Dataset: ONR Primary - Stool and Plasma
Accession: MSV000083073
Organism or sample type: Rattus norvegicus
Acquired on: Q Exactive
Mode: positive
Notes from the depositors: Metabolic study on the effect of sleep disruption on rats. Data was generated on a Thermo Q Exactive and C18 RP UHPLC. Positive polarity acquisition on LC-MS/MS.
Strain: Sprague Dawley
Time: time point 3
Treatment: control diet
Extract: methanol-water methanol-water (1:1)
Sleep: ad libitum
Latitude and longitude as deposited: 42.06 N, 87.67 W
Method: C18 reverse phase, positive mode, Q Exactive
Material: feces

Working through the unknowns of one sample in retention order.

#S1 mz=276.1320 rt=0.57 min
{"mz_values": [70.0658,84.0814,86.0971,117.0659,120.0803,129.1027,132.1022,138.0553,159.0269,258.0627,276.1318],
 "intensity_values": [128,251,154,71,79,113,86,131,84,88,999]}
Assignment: Best ion formula, uncertain: C12H19N3NaO3+. Another ion of the same compound would help confirm this. Confidence 0.74.
Peak assignments: 276.1318 C12H19N3NaO3+ precursor; 138.0553 C7H8NO2+; 132.1022 C6H14NO2+; 129.1027 C6H13N2O+; 120.0803 C8H10N+; 117.0659 C4H9N2O2+; 86.0971 C5H12N+; 84.0814 C5H10N+; 70.0658 C4H8N+

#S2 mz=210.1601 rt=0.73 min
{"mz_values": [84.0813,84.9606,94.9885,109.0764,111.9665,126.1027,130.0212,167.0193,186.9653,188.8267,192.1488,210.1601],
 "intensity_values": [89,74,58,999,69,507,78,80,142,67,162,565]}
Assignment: C11H20N3O+; most likely C11H19N3O as [M+H]+. No structure assigned. The call may need more than this one scan. Confidence 0.70.
Peak assignments: 210.1601 C11H20N3O+ precursor; 192.1488 C11H18N3+ (loss of H2O); 126.1027 C6H12N3+ (loss of C5H8O); 109.0764 C6H9N2+; 84.0813 C5H10N+

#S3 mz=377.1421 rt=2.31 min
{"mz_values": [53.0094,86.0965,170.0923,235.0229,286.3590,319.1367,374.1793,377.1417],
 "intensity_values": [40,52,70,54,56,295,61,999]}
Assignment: Best ion formula, uncertain: C19H22NO7+. What was isolated is the M+1 isotope of that ion.

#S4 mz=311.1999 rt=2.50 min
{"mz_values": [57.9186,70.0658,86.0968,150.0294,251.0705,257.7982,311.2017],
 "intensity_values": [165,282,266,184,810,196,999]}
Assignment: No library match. Formula: undetermined. Small ions: 86.0968 C5H12N+, 70.0658 C4H8N+. Commonly read as 86.0968 (leucine or isoleucine immonium), 70.0658 (proline immonium), though other structures fit.

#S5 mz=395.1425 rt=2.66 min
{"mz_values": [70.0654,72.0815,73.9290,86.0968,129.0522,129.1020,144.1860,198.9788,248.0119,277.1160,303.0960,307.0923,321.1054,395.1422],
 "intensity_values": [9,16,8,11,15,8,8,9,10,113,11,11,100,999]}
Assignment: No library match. Ranked ion formulas (unconfirmed): C16H24N2NaO8+ (75% of fragment height). Small ions: 86.0968 C5H12N+, 72.0815 C4H10N+, 70.0654 C4H8N+.

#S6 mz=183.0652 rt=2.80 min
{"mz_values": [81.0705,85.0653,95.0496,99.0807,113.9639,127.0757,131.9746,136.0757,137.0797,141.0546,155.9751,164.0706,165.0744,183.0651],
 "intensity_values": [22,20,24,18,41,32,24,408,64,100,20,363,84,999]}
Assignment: Best ion formula, uncertain: C9H11O4+.

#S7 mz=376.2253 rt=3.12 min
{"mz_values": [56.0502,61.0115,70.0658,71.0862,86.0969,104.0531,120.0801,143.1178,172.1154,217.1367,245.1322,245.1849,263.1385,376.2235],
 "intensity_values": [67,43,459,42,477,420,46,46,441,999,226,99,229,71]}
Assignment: C17H34N3O4S+; most likely C17H33N3O4S as [M+H]+. No structure assigned. Likely class: Carboxylic acids and derivatives. This scan alone may not settle the call. Confidence 0.89.
Peak assignments: 376.2235 C17H34N3O4S+ precursor; 245.1322 C11H21N2O2S+; 217.1367 C10H21N2OS+; 172.1154 C9H18NS+; 143.1178 C7H15N2O+; 120.0801 C8H10N+; 104.0531 C4H10NS+; 86.0969 C5H12N+; 71.0862 C5H11+; 70.0658 C4H8N+; 61.0115 C2H5S+; 56.0502 C3H6N+

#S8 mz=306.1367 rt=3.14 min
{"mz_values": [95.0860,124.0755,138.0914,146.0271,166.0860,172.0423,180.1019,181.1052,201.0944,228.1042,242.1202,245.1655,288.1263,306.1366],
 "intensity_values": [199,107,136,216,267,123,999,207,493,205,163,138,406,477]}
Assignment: C13H24NO5S+; most likely C13H23NO5S as [M+H]+. No structure assigned. This scan alone may not settle the call. Confidence 0.86.
Peak assignments: 306.1366 C13H24NO5S+ precursor; 288.1263 C13H22NO4S+ (loss of H2O); 201.0944 C10H17O2S+; 180.1019 C10H14NO2+; 172.0423 C7H10NO2S+; 166.0860 C9H12NO2+; 146.0271 C5H8NO2S+; 138.0914 C8H12NO+; 124.0755 C7H10NO+; 95.0860 C7H11+

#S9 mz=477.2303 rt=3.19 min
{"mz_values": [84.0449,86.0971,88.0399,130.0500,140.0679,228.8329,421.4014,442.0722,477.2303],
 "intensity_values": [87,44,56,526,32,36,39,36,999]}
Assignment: Composition C20H38NaO11+; not identified further. Another ion of the same compound would help confirm this.

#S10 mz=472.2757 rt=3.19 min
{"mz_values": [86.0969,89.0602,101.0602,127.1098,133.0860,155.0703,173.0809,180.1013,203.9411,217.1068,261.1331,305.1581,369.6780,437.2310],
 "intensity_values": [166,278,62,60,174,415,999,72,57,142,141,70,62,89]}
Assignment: [M+NH4]+ of C20H38O11; a weak lead is O=C(O)CCCCC(=O)OCCOCCOCCOCCOCCOCCOCCO or something close to it. Confidence 0.51.
Peak assignments: 217.1068 C10H17O5+; 180.1013 C10H14NO2+; 173.0809 C8H13O4+; 155.0703 C8H11O3+; 133.0860 C6H13O3+; 101.0602 C5H9O2+; 89.0602 C4H9O2+
Candidates for C20H38O11 [M+NH4]+, with the chance of each: O=C(O)CCCCC(=O)OCCOCCOCCOCCOCCOCCOCCO (42%); none of these (58%)

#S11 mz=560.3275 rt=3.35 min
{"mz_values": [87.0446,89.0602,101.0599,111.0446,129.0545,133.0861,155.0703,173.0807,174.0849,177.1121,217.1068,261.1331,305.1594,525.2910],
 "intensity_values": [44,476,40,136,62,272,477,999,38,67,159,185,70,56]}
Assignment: [M+NH4]+ of C24H46O13; a weak lead is O=C(O)CCCCC(=O)OCCOCCOCCOCCOCCOCCOCCOCCOCCO or something close to it. Confidence 0.51.
Peak assignments: 525.2910 C24H45O12+ (loss of H2O + NH3); 305.1594 C14H25O7+; 261.1331 C12H21O6+; 217.1068 C10H17O5+; 177.1121 C8H17O4+; 173.0807 C8H13O4+; 155.0703 C8H11O3+; 133.0861 C6H13O3+; 129.0545 C6H9O3+; 111.0446 C6H7O2+; 101.0599 C5H9O2+; 89.0602 C4H9O2+; 87.0446 C4H7O2+
Candidates for C24H46O13 [M+NH4]+, with the chance of each: O=C(O)CCCCC(=O)OCCOCCOCCOCCOCCOCCOCCOCCOCCO (41%); none of these (59%)

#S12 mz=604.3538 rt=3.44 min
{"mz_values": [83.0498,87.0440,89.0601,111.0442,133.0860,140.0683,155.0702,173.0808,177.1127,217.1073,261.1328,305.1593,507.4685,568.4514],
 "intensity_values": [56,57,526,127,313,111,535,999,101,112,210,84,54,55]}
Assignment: [M+NH4]+ of C26H50O14; a weak lead is O=C(O)CCCCC(=O)OCCOCCOCCOCCOCCOCCOCCOCCOCCOCCO or something close to it. Confidence 0.51.
Peak assignments: 305.1593 C14H25O7+; 261.1328 C12H21O6+; 217.1073 C10H17O5+; 177.1127 C8H17O4+; 173.0808 C8H13O4+; 155.0702 C8H11O3+; 133.0860 C6H13O3+; 111.0442 C6H7O2+; 89.0601 C4H9O2+; 87.0440 C4H7O2+; 83.0498 C5H7O+
Candidates for C26H50O14 [M+NH4]+, with the chance of each: O=C(O)CCCCC(=O)OCCOCCOCCOCCOCCOCCOCCOCCOCCOCCO (43%); none of these (57%)

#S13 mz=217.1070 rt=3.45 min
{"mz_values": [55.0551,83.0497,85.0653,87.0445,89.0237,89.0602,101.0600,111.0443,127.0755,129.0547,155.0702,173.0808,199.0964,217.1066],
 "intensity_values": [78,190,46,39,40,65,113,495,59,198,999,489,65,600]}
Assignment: Tentatively Lactone G (AA-DEG), O=C1CCCCC(=O)OCCOCCO1 (C10H16O5, [M+H]+). Confidence 0.62.
Peak assignments: 217.1066 C10H17O5+ precursor; 199.0964 C10H15O4+ (loss of H2O); 173.0808 C8H13O4+ (loss of C2H4O); 155.0702 C8H11O3+ (loss of C2H6O2); 129.0547 C6H9O3+ (loss of C4H8O2); 127.0755 C7H11O2+ (loss of C3H6O3); 111.0443 C6H7O2+; 101.0600 C5H9O2+; 89.0602 C4H9O2+; 85.0653 C5H9O+; 83.0497 C5H7O+; 55.0551 C4H7+
Candidates for C10H16O5 [M+H]+, with the chance of each: Lactone G (AA-DEG), O=C1CCCCC(=O)OCCOCCO1 (62%); none of these (38%)

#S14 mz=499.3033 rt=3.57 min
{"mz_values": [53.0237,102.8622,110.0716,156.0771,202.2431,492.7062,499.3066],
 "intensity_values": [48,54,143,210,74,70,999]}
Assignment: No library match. Formula: undetermined. Small ions: 156.0771 C6H10N3O2+, 110.0716 C5H8N3+. Commonly read as 110.0716 (histidine immonium), though other structures fit.

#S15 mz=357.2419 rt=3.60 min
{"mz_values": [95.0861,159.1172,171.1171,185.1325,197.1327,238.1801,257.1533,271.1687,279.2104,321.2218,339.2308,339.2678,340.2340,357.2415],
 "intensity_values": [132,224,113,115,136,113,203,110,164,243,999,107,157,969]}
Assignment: Composition C23H33O3+; not identified further.

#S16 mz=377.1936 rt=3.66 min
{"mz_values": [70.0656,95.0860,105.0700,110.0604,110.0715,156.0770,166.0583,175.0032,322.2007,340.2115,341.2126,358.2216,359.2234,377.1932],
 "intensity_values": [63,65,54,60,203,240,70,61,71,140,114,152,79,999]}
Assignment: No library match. Formula: undetermined. Small ions: 156.0770 C6H10N3O2+, 110.0715 C5H8N3+, 110.0604 C6H8NO+, 105.0700 C8H9+, 95.0860 C7H11+, 70.0656 C4H8N+. Commonly read as 110.0715 (histidine immonium), 70.0656 (proline immonium), though other structures fit.

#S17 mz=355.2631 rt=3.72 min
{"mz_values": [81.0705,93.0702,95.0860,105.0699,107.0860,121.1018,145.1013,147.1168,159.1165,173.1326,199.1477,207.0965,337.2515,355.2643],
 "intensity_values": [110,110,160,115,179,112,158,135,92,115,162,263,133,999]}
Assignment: Composition C24H35O2+; not identified further. Confidence 1.00.
Peak assignments: 355.2643 C24H35O2+ precursor; 199.1477 C15H19+; 173.1326 C13H17+; 159.1165 C12H15+; 147.1168 C11H15+; 145.1013 C11H13+; 121.1018 C9H13+; 107.0860 C8H11+; 105.0699 C8H9+; 95.0860 C7H11+; 93.0702 C7H9+; 81.0705 C6H9+
Candidates for C24H38O4 [M+H-2H2O]+, with the chance of each: Apocholic acid, CC(CCC(=O)O)C1CCC2=C3CCC4CC(O)CCC4(C)C3CC(O)C21C (33%); CC(CCC(=O)O)C1CCC2C3C(O)CC4CCC=CC4(C)C3CC(O)C12C (11%); none of these (56%)

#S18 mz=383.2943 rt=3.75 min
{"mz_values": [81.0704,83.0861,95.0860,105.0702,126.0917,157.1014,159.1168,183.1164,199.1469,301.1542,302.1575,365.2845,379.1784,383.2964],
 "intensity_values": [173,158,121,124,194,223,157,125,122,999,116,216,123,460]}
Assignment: Composition C26H39O2+; not identified further.

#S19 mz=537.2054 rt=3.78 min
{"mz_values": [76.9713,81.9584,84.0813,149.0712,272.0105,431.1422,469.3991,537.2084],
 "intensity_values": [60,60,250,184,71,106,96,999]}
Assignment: Tentatively Semotiadil, COc1ccc(OCCCN(C)CCOc2ccc3c(c2)OCO3)c(C2Sc3ccccc3N(C)C2=O)c1 (C29H32N2O6S, [M+H]+). Confidence 0.64.
Peak assignments: 537.2084 C29H33N2O6S+ precursor; 431.1422 C25H23N2O3S+; 149.0712 C8H9N2O+; 84.0813 C5H10N+
Candidates for C29H32N2O6S [M+H]+, with the chance of each: Semotiadil, COc1ccc(OCCCN(C)CCOc2ccc3c(c2)OCO3)c(C2Sc3ccccc3N(C)C2=O)c1 (64%); none of these (36%)

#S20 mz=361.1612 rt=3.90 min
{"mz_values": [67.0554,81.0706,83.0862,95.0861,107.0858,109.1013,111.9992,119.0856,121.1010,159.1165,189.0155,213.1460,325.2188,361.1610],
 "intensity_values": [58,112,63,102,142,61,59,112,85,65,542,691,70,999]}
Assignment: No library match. Formula: undetermined. Small ions: 159.1165 C12H15+, 121.1010 C9H13+, 119.0856 C9H11+, 109.1013 C8H13+, 107.0858 C8H11+, 95.0861 C7H11+, 83.0862 C6H11+, 81.0706 C6H9+.

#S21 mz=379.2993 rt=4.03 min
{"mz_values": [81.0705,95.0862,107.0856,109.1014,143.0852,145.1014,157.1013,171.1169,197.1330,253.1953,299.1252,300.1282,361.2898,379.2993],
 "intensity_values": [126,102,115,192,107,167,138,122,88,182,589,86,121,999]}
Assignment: Composition C27H39O+; not identified further. Likely class: Steroids and steroid derivatives. Confidence 0.92.
Peak assignments: 379.2993 C27H39O+ precursor; 361.2898 C27H37+ (loss of H2O); 253.1953 C19H25+; 197.1330 C15H17+; 171.1169 C13H15+; 157.1013 C12H13+; 145.1014 C11H13+; 143.0852 C11H11+; 109.1014 C8H13+; 107.0856 C8H11+; 95.0862 C7H11+; 81.0705 C6H9+

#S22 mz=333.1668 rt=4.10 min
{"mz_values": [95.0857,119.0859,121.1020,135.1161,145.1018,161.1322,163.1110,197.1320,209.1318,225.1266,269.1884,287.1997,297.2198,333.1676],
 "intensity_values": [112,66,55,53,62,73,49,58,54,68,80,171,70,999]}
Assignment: Best ion formula, uncertain: C17H26NaO5+. Another ion of the same compound would help confirm this. Confidence 0.75.
Peak assignments: 333.1676 C17H26NaO5+ precursor; 209.1318 C16H17+; 197.1320 C15H17+; 161.1322 C12H17+; 145.1018 C11H13+; 135.1161 C10H15+; 121.1020 C9H13+; 119.0859 C9H11+; 95.0857 C7H11+

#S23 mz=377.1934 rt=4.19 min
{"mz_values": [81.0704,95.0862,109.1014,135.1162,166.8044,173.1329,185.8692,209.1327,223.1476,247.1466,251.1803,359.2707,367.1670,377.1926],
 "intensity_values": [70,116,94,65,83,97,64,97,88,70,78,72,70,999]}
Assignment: Best ion formula, uncertain: C19H30NaO6+. This scan alone may not settle the call. Confidence 0.82.
Peak assignments: 377.1926 C19H30NaO6+ precursor; 223.1476 C17H19+; 209.1327 C16H17+; 173.1329 C13H17+; 135.1162 C10H15+; 109.1014 C8H13+; 95.0862 C7H11+; 81.0704 C6H9+

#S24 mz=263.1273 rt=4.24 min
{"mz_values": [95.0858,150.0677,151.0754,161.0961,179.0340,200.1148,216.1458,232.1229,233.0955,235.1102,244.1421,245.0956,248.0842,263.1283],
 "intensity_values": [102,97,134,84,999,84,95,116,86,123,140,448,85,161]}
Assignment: Best ion formula, uncertain: C15H19O4+. Confidence 0.75.
Peak assignments: 263.1283 C15H19O4+ precursor; 179.0340 C9H7O4+ (loss of C6H12); 161.0961 C11H13O+; 151.0754 C9H11O2+; 95.0858 C7H11+

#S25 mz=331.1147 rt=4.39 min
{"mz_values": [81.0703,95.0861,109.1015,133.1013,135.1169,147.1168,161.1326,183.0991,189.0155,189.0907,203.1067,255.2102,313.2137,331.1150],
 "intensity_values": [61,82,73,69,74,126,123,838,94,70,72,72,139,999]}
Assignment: Best ion formula, uncertain: C16H20NaO6+. Confidence 0.60.
Peak assignments: 331.1150 C16H20NaO6+ precursor; 203.1067 C13H15O2+; 189.0907 C12H13O2+; 189.0155 C8H6NaO4+; 183.0991 C8H16NaO3+; 161.1326 C12H17+; 147.1168 C11H15+; 135.1169 C10H15+; 133.1013 C10H13+; 109.1015 C8H13+; 95.0861 C7H11+; 81.0703 C6H9+

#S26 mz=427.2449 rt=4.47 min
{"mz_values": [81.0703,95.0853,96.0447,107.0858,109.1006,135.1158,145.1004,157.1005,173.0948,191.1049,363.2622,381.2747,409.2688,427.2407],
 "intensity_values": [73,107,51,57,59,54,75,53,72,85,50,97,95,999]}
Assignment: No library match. Formula: undetermined. Small ions: 107.0858 C8H11+, 96.0447 C5H6NO+, 95.0853 C7H11+, 81.0703 C6H9+.

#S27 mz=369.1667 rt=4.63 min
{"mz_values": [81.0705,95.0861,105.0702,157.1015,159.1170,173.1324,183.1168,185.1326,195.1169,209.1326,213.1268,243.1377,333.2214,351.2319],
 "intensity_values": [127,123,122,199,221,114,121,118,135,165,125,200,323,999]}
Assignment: C20H26NaO5+; most likely C20H26O5 as [M+Na]+. No structure assigned. This scan alone may not settle the call. Confidence 0.89.
Peak assignments: 243.1377 C16H19O2+; 213.1268 C15H17O+; 209.1326 C16H17+; 195.1169 C15H15+; 185.1326 C14H17+; 183.1168 C14H15+; 173.1324 C13H17+; 159.1170 C12H15+; 157.1015 C12H13+; 105.0702 C8H9+; 95.0861 C7H11+; 81.0705 C6H9+

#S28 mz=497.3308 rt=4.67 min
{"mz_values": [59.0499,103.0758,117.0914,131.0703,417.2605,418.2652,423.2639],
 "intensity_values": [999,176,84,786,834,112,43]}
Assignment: C24H49O10+; most likely C24H48O10 as [M+H]+. No structure assigned. Confidence 0.79.
Peak assignments: 131.0703 C6H11O3+; 117.0914 C6H13O2+; 103.0758 C5H11O2+; 59.0499 C3H7O+
Candidates for C24H48O10 [M+H]+, with the chance of each: CC(O)COC(C)COC(C)COC(C)COC(C)COC(C)COC(C)COC(C)C(=O)O (in silico) (18%); CC(O)COC(C)COC(C)COC(C)C(=O)OC(C)COC(C)COC(C)COC(C)CO (5%); CC(O)COC(C)COC(C)COC(C)COC(C)COC(C)COC(C)COCCC(=O)O (4%); none of these (73%)

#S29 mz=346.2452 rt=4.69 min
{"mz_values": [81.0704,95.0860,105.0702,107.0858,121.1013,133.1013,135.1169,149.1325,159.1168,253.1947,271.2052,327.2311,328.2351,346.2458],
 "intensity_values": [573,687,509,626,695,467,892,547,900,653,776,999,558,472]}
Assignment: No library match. Formula: undetermined. Mass differences fit H2O to 328.2351. Small ions: 149.1325 C11H17+, 135.1169 C10H15+, 133.1013 C10H13+, 121.1013 C9H13+, 107.0858 C8H11+, 105.0702 C8H9+, 95.0860 C7H11+, 81.0704 C6H9+.
